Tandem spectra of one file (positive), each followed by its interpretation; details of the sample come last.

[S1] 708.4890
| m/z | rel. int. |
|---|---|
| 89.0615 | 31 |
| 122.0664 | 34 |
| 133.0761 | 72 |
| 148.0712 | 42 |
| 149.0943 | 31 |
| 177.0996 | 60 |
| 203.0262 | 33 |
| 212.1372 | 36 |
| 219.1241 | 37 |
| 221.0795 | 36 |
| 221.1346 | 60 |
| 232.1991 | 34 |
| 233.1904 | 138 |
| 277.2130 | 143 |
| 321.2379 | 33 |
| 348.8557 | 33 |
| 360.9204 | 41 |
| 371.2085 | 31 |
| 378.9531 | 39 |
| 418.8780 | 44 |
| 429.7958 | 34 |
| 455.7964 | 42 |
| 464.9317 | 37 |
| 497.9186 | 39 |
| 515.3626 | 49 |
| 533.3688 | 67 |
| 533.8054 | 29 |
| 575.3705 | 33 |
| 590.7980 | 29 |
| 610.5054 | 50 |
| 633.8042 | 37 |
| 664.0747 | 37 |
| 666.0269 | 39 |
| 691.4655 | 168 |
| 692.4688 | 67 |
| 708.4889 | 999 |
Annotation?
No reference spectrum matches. Formula: undetermined. Retention time: 344 s.

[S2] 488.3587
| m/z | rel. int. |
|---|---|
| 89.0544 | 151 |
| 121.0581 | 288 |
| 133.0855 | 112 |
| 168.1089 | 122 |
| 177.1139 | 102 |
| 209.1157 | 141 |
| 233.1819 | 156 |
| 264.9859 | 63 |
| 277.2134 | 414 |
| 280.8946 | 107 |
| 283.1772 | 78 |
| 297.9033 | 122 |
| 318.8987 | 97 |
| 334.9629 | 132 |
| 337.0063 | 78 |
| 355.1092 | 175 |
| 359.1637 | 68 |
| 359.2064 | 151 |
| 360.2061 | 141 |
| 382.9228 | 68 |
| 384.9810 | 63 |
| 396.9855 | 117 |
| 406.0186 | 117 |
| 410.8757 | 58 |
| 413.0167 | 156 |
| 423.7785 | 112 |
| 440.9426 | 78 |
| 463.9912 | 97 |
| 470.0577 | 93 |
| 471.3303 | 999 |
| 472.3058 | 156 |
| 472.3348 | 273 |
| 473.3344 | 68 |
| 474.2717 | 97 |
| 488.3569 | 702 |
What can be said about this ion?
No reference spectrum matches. Formula: undetermined. Neutral losses: NH3 to 471.3303. Retention time: 343 s.

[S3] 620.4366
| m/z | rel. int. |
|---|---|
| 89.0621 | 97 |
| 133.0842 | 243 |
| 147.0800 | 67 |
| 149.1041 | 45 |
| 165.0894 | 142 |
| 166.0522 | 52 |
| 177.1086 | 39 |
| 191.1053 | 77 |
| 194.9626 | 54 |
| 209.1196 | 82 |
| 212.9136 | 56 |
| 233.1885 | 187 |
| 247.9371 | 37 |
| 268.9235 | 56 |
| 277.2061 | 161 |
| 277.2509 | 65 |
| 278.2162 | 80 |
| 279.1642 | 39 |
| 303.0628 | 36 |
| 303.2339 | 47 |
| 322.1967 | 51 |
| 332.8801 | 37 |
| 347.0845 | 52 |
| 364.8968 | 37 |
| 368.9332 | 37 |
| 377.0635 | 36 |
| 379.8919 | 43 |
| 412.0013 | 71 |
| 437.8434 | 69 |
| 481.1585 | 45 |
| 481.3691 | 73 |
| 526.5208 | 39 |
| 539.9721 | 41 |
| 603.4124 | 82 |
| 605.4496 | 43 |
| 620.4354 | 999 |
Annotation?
Ion formula probably C32H62NO10+. Retention time: 348 s.

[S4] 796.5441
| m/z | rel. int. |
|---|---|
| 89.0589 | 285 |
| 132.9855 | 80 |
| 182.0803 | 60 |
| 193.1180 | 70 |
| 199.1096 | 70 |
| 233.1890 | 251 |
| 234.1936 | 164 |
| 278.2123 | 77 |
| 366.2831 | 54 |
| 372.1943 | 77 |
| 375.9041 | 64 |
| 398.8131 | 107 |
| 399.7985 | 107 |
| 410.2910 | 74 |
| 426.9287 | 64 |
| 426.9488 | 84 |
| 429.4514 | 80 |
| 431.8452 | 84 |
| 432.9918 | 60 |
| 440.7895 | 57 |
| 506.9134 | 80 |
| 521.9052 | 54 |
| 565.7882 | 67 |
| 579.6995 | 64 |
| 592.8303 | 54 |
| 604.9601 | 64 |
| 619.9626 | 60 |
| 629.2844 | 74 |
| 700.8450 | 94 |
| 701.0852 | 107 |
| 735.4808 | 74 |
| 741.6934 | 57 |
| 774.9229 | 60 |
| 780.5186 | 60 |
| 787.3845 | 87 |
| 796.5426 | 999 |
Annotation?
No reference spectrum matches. Formula: undetermined. Low-mass fragments fit 89.0589 C4H9O2+. Retention time: 352 s.

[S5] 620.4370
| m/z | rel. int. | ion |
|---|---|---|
| 87.0436 | 33 | C4H7O2+ |
| 89.0605 | 54 | C4H9O2+ |
| 119.0505 | 33 |  |
| 133.0847 | 44 |  |
| 147.0791 | 39 | C10H11O+ |
| 149.1309 | 36 | C11H17+ |
| 158.9286 | 27 |  |
| 198.0287 | 33 |  |
| 209.1196 | 30 |  |
| 211.1351 | 36 |  |
| 222.1455 | 36 |  |
| 228.0302 | 30 |  |
| 233.1871 | 160 |  |
| 255.1628 | 29 |  |
| 268.8950 | 43 |  |
| 273.0343 | 50 |  |
| 277.2208 | 60 |  |
| 278.2205 | 39 |  |
| 316.1799 | 39 |  |
| 342.1926 | 27 |  |
| 361.2172 | 33 | C18H33O7+ |
| 414.7849 | 40 |  |
| 453.3281 | 29 |  |
| 491.2575 | 31 |  |
| 491.3024 | 27 |  |
| 559.3274 | 29 |  |
| 561.5522 | 31 |  |
| 563.5957 | 36 |  |
| 579.0327 | 29 |  |
| 582.3550 | 31 |  |
| 588.3905 | 40 |  |
| 596.9117 | 27 |  |
| 598.0753 | 29 |  |
| 603.4081 | 208 | C32H59O10+ (NH3 lost) |
| 604.4061 | 110 | C31H58NO10+ (CH4 lost) |
| 620.4330 | 999 | precursor |
Best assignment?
Ion formula probably C32H62NO10+. Confidence 0.57. Retention time: 346 s.

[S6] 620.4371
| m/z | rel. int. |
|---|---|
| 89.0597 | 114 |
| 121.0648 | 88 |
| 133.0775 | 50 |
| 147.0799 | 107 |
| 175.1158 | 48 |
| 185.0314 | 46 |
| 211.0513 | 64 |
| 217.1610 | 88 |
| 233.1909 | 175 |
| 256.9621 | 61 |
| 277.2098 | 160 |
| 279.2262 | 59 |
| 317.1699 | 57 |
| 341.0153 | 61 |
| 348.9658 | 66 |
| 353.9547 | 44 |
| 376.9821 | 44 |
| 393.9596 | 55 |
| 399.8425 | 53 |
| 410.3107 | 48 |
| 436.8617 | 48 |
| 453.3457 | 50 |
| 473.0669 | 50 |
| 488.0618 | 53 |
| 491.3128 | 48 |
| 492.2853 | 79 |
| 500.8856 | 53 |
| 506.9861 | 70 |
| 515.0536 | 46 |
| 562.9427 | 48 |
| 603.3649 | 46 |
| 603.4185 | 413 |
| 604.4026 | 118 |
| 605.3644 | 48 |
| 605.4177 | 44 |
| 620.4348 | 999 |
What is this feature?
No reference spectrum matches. Formula: undetermined. Low-mass fragments fit 89.0597 C4H9O2+. Retention time: 352 s.

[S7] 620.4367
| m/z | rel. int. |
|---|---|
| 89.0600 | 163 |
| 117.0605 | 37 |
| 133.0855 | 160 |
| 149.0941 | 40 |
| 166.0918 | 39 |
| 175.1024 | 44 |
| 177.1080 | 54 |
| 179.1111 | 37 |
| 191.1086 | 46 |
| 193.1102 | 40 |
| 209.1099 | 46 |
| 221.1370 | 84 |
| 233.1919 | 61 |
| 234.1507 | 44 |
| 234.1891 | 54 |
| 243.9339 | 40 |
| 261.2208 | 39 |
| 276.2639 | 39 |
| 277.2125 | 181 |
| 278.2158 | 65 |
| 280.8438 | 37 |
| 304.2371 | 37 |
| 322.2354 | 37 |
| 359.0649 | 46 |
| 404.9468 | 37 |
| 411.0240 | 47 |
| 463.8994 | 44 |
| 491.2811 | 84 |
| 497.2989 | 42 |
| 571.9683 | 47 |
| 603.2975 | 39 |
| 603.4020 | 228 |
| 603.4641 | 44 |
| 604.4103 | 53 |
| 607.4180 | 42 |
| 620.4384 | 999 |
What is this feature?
Ion formula probably C32H62NO10+. Retention time: 344 s.

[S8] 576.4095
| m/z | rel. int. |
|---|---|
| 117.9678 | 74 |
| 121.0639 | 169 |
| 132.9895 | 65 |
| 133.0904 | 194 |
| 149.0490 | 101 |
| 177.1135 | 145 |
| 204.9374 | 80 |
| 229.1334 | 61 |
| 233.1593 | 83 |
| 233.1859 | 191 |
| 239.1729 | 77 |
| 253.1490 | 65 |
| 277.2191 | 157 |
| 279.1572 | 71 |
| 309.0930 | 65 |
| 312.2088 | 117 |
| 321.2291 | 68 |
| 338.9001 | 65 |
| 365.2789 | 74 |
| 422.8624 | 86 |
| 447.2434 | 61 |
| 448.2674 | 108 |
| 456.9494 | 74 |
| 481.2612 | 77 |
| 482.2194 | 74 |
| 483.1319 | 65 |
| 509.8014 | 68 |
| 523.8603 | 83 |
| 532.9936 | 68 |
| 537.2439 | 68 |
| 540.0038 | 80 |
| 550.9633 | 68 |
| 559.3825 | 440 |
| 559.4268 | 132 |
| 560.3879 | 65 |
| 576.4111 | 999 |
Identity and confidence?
Ion formula C30H58NO9+; adduct and structure open. This scan alone may not settle the call. Retention time: 347 s.

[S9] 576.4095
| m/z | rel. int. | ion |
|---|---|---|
| 87.0411 | 52 |  |
| 89.0605 | 58 | C4H9O2+ |
| 121.0712 | 45 |  |
| 133.0871 | 121 |  |
| 134.0859 | 47 |  |
| 135.0800 | 54 | C9H11O+ |
| 148.0840 | 65 |  |
| 191.1046 | 83 | C12H15O2+ |
| 207.1140 | 67 |  |
| 209.1174 | 45 | C12H17O3+ |
| 217.0603 | 67 |  |
| 233.1893 | 200 |  |
| 235.1930 | 47 |  |
| 256.8828 | 47 |  |
| 265.1517 | 52 |  |
| 277.2173 | 294 | C18H29O2+ |
| 307.1402 | 85 |  |
| 318.9600 | 54 |  |
| 322.2600 | 58 | C16H36NO5+ |
| 345.9846 | 58 |  |
| 403.2283 | 49 | C20H35O8+ |
| 443.5154 | 74 |  |
| 447.2584 | 128 | C22H39O9+ |
| 481.0270 | 65 |  |
| 487.0176 | 88 |  |
| 491.8242 | 67 |  |
| 495.7343 | 52 |  |
| 504.8969 | 54 |  |
| 526.5055 | 99 |  |
| 526.9967 | 119 |  |
| 542.5262 | 61 |  |
| 544.8270 | 54 |  |
| 554.5333 | 54 |  |
| 559.3769 | 465 | C30H55O9+ (NH3 lost) |
| 560.3830 | 108 |  |
| 576.4119 | 999 | precursor |
Which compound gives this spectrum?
Ion formula probably C30H58NO9+. Confidence 0.57. Retention time: 351 s.

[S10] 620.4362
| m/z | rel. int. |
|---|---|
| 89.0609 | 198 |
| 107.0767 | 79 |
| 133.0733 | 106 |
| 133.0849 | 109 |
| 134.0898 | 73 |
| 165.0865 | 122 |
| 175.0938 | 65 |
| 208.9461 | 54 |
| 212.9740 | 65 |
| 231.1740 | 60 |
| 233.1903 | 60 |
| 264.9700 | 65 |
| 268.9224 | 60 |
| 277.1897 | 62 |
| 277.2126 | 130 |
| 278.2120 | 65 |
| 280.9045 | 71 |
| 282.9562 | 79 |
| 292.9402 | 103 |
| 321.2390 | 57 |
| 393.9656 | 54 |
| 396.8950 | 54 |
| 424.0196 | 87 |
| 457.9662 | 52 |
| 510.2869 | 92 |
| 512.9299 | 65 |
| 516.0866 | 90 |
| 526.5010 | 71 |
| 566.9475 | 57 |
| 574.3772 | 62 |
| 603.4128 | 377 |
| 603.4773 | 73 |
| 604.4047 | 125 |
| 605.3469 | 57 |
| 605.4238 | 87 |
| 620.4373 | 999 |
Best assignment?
Ion formula probably C32H62NO10+. Retention time: 352 s.

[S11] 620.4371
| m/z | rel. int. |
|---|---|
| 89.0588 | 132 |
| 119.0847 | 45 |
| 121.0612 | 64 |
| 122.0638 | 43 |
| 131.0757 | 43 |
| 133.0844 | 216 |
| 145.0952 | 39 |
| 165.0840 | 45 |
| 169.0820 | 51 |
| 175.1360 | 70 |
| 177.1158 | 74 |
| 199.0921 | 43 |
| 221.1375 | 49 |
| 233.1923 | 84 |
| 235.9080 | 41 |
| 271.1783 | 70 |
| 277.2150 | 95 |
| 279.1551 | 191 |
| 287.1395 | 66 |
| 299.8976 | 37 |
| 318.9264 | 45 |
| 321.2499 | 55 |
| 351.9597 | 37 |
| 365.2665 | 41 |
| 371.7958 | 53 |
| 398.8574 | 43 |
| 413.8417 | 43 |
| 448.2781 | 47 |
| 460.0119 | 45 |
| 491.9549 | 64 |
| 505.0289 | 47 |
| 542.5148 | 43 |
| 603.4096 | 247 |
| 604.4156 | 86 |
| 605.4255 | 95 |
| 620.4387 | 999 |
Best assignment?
Ion formula probably C32H62NO10+. Retention time: 349 s.

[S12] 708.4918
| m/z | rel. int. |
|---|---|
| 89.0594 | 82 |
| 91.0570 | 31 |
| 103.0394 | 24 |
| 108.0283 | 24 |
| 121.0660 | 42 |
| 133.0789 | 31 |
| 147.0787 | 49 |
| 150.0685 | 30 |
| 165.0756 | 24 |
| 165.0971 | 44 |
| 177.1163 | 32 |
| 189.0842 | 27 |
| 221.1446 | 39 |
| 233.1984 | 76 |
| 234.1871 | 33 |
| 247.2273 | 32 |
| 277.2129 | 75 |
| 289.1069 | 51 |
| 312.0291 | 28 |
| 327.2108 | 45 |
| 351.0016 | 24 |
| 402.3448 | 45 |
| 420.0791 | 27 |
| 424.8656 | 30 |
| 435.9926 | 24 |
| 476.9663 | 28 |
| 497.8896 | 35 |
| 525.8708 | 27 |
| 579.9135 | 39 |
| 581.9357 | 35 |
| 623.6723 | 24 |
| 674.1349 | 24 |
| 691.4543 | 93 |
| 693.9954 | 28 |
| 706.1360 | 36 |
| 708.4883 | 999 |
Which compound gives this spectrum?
Ion formula probably C36H70NO12+. The call may need more than this one scan. Retention time: 345 s.

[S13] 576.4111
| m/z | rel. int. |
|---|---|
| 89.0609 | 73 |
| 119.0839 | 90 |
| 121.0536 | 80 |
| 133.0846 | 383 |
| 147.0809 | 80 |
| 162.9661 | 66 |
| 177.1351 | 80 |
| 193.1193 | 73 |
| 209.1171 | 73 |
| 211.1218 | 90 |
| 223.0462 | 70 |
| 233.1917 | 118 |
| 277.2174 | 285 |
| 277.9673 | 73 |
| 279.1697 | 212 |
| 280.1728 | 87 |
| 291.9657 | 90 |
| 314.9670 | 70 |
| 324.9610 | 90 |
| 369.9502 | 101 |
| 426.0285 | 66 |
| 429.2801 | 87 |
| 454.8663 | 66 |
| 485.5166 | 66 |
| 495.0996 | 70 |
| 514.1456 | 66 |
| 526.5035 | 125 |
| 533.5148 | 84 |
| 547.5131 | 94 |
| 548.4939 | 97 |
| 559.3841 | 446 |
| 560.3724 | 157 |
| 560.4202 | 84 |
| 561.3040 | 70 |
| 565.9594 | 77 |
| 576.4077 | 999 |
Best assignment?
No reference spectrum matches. Formula: undetermined. Neutral losses: NH3 to 559.3841. Low-mass fragments fit 89.0609 C4H9O2+. Retention time: 345 s.

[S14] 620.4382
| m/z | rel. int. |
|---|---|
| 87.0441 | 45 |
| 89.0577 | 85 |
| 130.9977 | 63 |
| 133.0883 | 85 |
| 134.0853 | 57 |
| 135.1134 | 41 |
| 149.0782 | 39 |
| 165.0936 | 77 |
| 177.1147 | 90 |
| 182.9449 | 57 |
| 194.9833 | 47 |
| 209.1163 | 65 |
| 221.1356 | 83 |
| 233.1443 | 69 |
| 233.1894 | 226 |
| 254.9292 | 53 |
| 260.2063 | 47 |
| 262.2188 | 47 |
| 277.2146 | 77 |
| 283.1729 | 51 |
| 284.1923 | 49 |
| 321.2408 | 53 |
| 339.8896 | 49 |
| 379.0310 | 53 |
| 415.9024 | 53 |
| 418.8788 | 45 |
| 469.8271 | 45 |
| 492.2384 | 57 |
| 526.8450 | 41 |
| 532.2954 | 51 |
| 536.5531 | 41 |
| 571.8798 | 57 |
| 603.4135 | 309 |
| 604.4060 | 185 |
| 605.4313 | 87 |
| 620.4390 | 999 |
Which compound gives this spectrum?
Ion formula probably C32H62NO10+. Retention time: 350 s.

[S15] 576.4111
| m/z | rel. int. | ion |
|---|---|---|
| 89.0585 | 151 | C4H9O2+ from *CCOCCO |
| 90.0640 | 40 |  |
| 121.0680 | 46 |  |
| 122.0660 | 38 |  |
| 131.0681 | 32 |  |
| 147.0833 | 55 |  |
| 165.0904 | 135 |  |
| 177.1235 | 35 |  |
| 209.1217 | 38 |  |
| 225.9193 | 32 |  |
| 233.1926 | 204 |  |
| 234.1941 | 106 |  |
| 239.1504 | 66 |  |
| 260.1956 | 29 |  |
| 261.2101 | 31 |  |
| 266.1320 | 54 |  |
| 275.1977 | 51 | C18H27O2+ |
| 277.2148 | 221 | C18H29O2+ from *CCOCCOc1ccc(C(C)(C)CC(C)(C)C)cc1 |
| 278.2162 | 49 |  |
| 353.2208 | 29 |  |
| 374.8329 | 32 |  |
| 392.9150 | 91 |  |
| 409.3008 | 37 |  |
| 443.9808 | 34 |  |
| 447.2542 | 83 | C22H39O9+ from *c1ccc(OCCOCCOCCOCCOCCOCCOCCOCCO)cc1 |
| 463.2160 | 41 |  |
| 469.9197 | 58 |  |
| 498.0370 | 35 |  |
| 505.1588 | 34 |  |
| 533.0383 | 32 |  |
| 533.9915 | 52 |  |
| 558.2620 | 38 |  |
| 559.3777 | 401 | C30H55O9+ (NH3 lost) |
| 560.3857 | 43 |  |
| 561.3842 | 57 |  |
| 576.4109 | 999 | precursor |
Best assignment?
[M+NH4]+ of C30H54O9, probably Anapoe-X-114, CC(C)(C)CC(C)(C)c1ccc(OCCOCCOCCOCCOCCOCCOCCOCCO)cc1. Class: Benzene and substituted derivatives. This scan alone may not settle the call. Confidence 0.70. Retention time: 353 s.
Structure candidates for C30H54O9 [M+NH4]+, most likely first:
- Anapoe-X-114, CC(C)(C)CC(C)(C)c1ccc(OCCOCCOCCOCCOCCOCCOCCOCCO)cc1 (70%)
- CCCCCCCCc1ccc(OCCOCCOCCOCCOCCOCCOCCOCCO)cc1 (3%)
- something else (27%)

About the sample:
MS platform: maXis 4G
Run type: blank
Dataset: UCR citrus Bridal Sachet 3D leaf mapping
Tags: citrus, orange, HLB, greening, leaf
